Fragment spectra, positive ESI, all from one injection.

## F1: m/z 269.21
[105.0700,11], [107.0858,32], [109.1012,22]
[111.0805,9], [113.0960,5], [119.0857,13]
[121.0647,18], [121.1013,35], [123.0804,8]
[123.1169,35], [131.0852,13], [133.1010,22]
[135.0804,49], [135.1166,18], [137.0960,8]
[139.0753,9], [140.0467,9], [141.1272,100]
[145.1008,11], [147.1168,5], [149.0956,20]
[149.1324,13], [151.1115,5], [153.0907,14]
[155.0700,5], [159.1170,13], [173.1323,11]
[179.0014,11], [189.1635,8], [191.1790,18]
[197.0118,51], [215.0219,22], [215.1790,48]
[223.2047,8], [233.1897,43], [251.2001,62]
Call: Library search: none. No confident formula. Fragments with one fitting formula: 141.1272 C9H17O+, 123.1169 C9H15+, 121.1013 C9H13+, 109.1012 C8H13+, 107.0858 C8H11+. RT 4.6 min.

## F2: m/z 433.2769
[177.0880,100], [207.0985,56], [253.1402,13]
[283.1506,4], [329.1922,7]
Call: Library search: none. No confident formula. RT 4.6 min.

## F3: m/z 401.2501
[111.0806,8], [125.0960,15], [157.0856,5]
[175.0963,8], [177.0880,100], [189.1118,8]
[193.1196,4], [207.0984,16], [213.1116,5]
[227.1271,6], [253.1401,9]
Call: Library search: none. No confident formula. Fragments with one fitting formula: 157.0856 C8H13O3+, 125.0960 C8H13O+, 111.0806 C7H11O+. RT 4.6 min.

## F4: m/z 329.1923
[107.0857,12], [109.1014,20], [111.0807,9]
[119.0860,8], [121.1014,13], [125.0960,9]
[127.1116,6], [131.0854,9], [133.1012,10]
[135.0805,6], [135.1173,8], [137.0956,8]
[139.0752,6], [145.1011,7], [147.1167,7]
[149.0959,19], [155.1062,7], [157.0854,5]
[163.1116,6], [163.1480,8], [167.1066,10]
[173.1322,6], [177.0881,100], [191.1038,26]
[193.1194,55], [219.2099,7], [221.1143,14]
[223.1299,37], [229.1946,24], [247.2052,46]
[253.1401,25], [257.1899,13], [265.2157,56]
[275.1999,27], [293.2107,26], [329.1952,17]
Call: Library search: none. No confident formula. Fragments with one fitting formula: 149.0959 C10H13O+, 133.1012 C10H13+, 121.1014 C9H13+, 109.1014 C8H13+, 107.0857 C8H11+. RT 4.6 min.

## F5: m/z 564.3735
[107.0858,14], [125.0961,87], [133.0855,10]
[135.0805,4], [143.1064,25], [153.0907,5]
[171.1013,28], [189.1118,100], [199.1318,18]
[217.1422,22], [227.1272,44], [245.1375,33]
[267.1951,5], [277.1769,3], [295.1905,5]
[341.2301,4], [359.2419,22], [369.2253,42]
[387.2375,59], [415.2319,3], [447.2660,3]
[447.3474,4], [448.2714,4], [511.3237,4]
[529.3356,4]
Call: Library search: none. No confident formula. Fragments with one fitting formula: 171.1013 C9H15O3+, 143.1064 C8H15O2+, 125.0961 C8H13O+, 107.0858 C8H11+. RT 4.6 min.

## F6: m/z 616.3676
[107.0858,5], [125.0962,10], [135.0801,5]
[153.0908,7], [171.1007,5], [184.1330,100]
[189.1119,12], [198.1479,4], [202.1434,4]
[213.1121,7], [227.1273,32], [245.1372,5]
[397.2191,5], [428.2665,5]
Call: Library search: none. No confident formula. Fragments with one fitting formula: 125.0962 C8H13O+. RT 4.6 min.

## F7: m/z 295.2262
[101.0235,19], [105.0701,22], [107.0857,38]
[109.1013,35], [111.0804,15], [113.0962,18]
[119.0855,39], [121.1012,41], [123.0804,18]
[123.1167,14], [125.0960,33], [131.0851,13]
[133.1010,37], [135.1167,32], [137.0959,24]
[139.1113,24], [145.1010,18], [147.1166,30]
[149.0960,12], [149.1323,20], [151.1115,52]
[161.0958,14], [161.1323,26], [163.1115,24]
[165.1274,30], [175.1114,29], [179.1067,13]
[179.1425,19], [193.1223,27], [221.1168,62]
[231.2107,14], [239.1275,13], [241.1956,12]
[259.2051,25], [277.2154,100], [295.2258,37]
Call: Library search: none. No confident formula. Fragments with one fitting formula: 151.1115 C10H15O+, 133.1010 C10H13+, 121.1012 C9H13+, 119.0855 C9H11+, 107.0857 C8H11+. RT 4.6 min.

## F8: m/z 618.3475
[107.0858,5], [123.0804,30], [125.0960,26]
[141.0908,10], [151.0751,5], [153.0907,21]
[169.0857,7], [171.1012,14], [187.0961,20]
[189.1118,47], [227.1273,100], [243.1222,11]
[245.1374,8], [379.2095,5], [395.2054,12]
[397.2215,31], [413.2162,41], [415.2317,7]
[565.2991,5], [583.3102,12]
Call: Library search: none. No confident formula. Fragments with one fitting formula: 141.0908 C8H13O2+, 125.0960 C8H13O+, 123.0804 C8H11O+. RT 4.6 min.

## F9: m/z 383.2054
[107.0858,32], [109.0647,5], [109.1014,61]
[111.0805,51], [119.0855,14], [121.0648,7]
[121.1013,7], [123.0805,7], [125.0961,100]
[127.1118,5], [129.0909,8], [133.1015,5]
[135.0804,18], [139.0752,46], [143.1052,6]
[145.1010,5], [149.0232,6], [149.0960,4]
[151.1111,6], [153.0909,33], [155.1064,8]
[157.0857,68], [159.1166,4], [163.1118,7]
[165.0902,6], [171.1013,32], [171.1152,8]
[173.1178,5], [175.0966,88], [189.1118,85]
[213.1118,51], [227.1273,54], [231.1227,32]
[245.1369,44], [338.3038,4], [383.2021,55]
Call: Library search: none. No confident formula. Fragments with one fitting formula: 157.0857 C8H13O3+, 125.0961 C8H13O+, 111.0805 C7H11O+, 109.1014 C8H13+, 107.0858 C8H11+. RT 4.7 min.

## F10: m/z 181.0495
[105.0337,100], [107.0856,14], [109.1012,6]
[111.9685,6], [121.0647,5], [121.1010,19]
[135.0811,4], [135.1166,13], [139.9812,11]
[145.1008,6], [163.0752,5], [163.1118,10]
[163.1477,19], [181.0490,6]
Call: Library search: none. No confident formula. RT 4.7 min.

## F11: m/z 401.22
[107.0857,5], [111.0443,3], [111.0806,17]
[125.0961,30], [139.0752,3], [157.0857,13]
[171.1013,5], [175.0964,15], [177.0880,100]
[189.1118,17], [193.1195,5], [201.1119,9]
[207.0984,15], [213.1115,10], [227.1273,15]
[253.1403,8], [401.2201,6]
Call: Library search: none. No confident formula. Fragments with one fitting formula: 171.1013 C9H15O3+, 157.0857 C8H13O3+, 125.0961 C8H13O+, 111.0806 C7H11O+, 107.0857 C8H11+. RT 4.7 min.

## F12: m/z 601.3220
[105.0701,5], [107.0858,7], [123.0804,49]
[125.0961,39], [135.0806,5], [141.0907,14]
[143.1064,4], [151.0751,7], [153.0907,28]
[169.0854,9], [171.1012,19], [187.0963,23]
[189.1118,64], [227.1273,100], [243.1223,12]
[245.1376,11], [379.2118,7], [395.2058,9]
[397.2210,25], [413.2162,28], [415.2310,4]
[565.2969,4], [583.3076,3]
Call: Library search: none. No confident formula. Fragments with one fitting formula: 141.0907 C8H13O2+, 125.0961 C8H13O+, 123.0804 C8H11O+, 107.0858 C8H11+. RT 4.7 min.

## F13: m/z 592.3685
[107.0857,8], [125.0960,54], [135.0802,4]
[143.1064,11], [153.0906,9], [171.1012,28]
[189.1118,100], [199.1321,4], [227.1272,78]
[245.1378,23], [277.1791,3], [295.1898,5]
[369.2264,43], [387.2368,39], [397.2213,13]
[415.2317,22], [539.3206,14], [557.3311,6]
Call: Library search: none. No confident formula. Fragments with one fitting formula: 143.1064 C8H15O2+, 125.0960 C8H13O+, 107.0857 C8H11+. RT 4.7 min.

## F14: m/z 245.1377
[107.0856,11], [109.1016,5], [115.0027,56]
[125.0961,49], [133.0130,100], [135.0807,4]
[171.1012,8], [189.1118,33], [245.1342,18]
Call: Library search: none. No confident formula. Fragments with one fitting formula: 125.0961 C8H13O+, 115.0027 C4H3O4+, 109.1016 C8H13+, 107.0856 C8H11+. RT 4.7 min.

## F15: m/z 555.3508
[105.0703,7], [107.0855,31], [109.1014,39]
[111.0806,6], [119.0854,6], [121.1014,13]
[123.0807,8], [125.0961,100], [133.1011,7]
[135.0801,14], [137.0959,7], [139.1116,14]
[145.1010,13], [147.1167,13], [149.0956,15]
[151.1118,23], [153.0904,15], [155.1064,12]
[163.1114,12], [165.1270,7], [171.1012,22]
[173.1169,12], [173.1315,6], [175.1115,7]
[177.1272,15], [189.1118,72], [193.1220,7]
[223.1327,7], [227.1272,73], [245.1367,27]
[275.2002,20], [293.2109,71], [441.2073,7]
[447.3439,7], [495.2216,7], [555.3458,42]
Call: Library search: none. No confident formula. Fragments with one fitting formula: 151.1118 C10H15O+, 139.1116 C9H15O+, 125.0961 C8H13O+, 109.1014 C8H13+, 107.0855 C8H11+. RT 4.7 min.

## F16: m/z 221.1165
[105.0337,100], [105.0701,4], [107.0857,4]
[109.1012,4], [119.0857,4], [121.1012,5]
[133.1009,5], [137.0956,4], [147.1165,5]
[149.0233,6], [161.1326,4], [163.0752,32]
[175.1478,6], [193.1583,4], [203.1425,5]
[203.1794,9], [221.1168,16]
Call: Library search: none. No confident formula. Fragments with one fitting formula: 147.1165 C11H15+, 133.1009 C10H13+. RT 4.7 min.

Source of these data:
Listed for the study as a whole: Homo sapiens, Felis catus
Instrument: qExactive
Preparation in this study: Swabs extracted 2 h in 70% methanol, dried, redissolved in methanol; Vanquish UHPLC C18 Kinetex column, water/acetonitrile with 0.1% formic acid gradient, QExactive positive mode data-dependent MS/MS.
Sample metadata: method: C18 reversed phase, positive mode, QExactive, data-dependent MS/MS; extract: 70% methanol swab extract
Dataset: Fermentation Festival Samples GNPS
